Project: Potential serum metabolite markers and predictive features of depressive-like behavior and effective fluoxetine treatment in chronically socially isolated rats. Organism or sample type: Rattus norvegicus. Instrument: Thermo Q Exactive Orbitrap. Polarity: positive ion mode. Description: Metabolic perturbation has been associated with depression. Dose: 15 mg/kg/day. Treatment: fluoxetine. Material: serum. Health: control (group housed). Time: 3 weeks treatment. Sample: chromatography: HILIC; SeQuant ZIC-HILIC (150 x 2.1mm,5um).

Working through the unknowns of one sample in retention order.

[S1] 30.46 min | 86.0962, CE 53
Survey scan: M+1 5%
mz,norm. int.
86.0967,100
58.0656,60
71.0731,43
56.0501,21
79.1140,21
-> Likely formula C5H11N ([M+H]+, ion C5H12N+).
Candidates for C5H11N [M+H]+, with the chance of each: N,N-dimethylcyclopropanamine, CN(C)C1CC1: 17%; 2-ethyl-2-methylaziridine, CCC1(C)CN1: 5%; 1-ethyl-2-methylaziridine, CCN1CC1C: 5%; 1,2-dimethylcyclopropan-1-amine, CC1CC1(C)N: 4%; something else: 69%
Peaks: 56.0501 = C3H6N+ (C2H6 lost); 58.0656 = C3H8N+ (C2H4 lost); 86.0967 = C5H12N+ (precursor)

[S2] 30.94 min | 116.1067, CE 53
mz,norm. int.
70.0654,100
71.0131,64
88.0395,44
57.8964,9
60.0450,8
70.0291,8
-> The ion is C6H14NO+. The spectrum may be mixed.

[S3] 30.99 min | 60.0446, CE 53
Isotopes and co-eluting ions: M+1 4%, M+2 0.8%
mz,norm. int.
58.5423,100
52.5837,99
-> Tentative composition C2H6NO+. Possibly formed in the source. Much of the strong signal is not assigned to this ion.

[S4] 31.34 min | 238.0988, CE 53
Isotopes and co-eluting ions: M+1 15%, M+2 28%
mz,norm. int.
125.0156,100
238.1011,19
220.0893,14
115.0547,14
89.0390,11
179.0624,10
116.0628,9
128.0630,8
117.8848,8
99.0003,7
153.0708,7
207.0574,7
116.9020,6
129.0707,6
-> Likely Ketamine, CNC1(c2ccccc2Cl)CCCCC1=O (C13H16ClNO, [M+H]+).
Candidates for C13H16ClNO [M+H]+, with the chance of each: Ketamine, CNC1(c2ccccc2Cl)CCCCC1=O: 84%; 1-(2-chlorophenyl)-2-methyliminocyclohexan-1-ol, CN=C1CCCCC1(O)c1ccccc1Cl: 4%; something else: 12%
Peaks: 89.0390 = C7H5+; 99.0003 = C5H4Cl+; 115.0547 = C9H7+; 125.0156 = C7H6Cl+ chlorobenzyl; 129.0707 = C10H9+; 179.0624 = C11H12Cl+ (C2H5NO lost); 207.0574 = C12H12ClO+ (CH5N lost); 220.0893 = C13H15ClN+ (H2O lost); 238.1011 = C13H17ClNO+ (precursor)

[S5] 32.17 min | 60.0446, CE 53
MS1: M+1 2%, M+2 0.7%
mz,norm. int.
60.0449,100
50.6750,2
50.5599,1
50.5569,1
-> Tentative composition C2H6NO+. Possibly formed in the source.
